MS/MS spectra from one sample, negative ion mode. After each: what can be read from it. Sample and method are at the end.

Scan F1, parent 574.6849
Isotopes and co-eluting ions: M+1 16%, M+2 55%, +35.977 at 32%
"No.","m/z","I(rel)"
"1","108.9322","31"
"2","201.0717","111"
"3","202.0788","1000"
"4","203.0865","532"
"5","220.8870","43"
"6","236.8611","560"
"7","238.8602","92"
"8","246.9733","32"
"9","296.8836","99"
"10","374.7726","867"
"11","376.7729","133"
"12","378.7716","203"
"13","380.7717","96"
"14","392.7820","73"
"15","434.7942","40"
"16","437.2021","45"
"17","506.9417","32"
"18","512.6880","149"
Reads as inorganic or metal-containing ion. Observed at 430 s. CE 30.

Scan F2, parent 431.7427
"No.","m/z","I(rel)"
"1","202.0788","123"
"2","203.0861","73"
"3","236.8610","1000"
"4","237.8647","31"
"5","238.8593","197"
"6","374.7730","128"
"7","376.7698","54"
Reads as inorganic or metal-containing ion. Observed at 430 s. CE 30.

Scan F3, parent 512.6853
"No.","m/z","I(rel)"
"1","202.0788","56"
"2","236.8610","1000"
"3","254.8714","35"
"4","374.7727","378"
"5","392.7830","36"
Reads as inorganic or metal-containing ion. Observed at 432 s. CE 30.

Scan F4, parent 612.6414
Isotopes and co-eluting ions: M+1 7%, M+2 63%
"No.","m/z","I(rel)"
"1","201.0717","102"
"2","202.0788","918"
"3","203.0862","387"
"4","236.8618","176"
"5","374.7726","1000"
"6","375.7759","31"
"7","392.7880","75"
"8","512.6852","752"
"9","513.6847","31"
Reads as inorganic or metal-containing ion. Observed at 433 s. CE 30.

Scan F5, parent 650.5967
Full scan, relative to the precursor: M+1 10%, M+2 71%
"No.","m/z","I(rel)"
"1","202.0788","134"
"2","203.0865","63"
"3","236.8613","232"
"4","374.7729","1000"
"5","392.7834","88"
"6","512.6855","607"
Reads as inorganic or metal-containing ion. Observed at 434 s. CE 30.

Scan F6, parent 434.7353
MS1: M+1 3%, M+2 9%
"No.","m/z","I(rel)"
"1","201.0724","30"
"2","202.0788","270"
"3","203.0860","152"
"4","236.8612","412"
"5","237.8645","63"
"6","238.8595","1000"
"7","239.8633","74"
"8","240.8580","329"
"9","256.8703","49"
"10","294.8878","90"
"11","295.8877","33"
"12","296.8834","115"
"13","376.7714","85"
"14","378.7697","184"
Reads as inorganic or metal-containing ion. Observed at 434 s. CE 30.

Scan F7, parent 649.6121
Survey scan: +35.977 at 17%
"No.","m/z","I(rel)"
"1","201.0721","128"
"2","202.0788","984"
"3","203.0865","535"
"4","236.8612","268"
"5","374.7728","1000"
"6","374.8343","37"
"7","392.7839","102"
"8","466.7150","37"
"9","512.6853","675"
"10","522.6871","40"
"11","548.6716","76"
Reads as inorganic or metal-containing ion. Observed at 434 s. CE 30.

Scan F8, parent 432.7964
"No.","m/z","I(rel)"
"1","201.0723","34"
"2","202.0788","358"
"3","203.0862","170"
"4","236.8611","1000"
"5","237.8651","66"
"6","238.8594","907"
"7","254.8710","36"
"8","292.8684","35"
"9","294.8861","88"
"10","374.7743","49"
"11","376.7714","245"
Reads as inorganic or metal-containing ion. The spectrum may be mixed. Observed at 434 s. CE 30.

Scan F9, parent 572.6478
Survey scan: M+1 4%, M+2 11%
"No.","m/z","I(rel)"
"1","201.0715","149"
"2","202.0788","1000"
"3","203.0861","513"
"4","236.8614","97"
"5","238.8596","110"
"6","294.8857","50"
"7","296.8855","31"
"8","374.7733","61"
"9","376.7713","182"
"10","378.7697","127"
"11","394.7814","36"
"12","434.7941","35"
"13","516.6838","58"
Reads as inorganic or metal-containing ion. Observed at 435 s. CE 30.

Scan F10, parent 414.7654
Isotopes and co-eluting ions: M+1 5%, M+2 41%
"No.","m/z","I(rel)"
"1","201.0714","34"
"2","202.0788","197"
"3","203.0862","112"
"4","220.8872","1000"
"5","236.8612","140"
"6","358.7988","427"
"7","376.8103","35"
Reads as inorganic or metal-containing ion. Observed at 437 s. CE 30.

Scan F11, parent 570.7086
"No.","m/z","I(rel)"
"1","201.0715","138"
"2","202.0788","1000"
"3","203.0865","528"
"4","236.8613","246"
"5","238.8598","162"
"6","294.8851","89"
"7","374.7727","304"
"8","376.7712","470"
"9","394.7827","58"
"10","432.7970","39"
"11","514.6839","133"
Reads as inorganic or metal-containing ion. The spectrum may be mixed. Observed at 437 s. CE 30.

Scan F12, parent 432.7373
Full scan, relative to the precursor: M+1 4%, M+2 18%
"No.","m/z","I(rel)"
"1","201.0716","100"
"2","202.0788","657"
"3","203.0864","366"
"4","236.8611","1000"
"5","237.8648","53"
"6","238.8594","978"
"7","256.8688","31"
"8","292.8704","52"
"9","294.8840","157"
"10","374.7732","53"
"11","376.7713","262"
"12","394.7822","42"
Reads as inorganic or metal-containing ion. Observed at 437 s. CE 30.

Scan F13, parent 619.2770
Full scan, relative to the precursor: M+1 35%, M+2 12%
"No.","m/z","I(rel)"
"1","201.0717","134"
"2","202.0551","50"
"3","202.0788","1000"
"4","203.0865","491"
Tentative formulas, best first: C33H39N4O8- (score 0.12, explains 78%). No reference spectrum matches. Observed at 442 s. CE 30.

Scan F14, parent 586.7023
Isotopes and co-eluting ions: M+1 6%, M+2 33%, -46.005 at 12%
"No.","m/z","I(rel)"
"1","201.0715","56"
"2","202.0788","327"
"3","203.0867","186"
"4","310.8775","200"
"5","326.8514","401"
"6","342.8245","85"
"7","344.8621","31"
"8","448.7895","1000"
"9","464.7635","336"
Reads as inorganic or metal-containing ion. Observed at 450 s. CE 30.

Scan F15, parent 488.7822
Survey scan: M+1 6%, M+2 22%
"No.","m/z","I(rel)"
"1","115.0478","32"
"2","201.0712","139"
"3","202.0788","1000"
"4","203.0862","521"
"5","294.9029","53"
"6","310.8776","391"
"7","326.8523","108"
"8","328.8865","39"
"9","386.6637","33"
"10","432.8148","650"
Reads as inorganic or metal-containing ion. Observed at 450 s. CE 30.

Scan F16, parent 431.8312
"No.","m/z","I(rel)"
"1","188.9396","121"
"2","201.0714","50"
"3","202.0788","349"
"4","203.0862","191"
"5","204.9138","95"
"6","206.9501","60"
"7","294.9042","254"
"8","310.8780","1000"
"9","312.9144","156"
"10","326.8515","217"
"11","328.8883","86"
Reads as inorganic or metal-containing ion. Observed at 452 s. CE 30.

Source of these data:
MS platform: Thermo Orbitrap Exploris 120
Study design: Untargeted metabolomics of wild-type and CRISPR TIGAR-knockout HT-29 Cl.16E goblet-like colon cells grown in bicarbonate-free DMEM with dialyzed serum. The design compares knockout with wild type, three biological replicates each, to see effects on the pentose phosphate pathway.
Preparation in this study: Cells scraped in cold 80% methanol, sonicated, dried under nitrogen, reconstituted; HILIC (BEH Amide) negative-mode Orbitrap Exploris 120, m/z 70-1050, MS2 HCD; pooled QC injected every 10 runs.
Run type: pooled QC
This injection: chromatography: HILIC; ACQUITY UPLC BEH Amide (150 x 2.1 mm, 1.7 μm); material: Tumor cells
Dataset: Comparative Untargeted Metabolomics of TIGAR-Knockout and Control HT29 CL.16E Cells
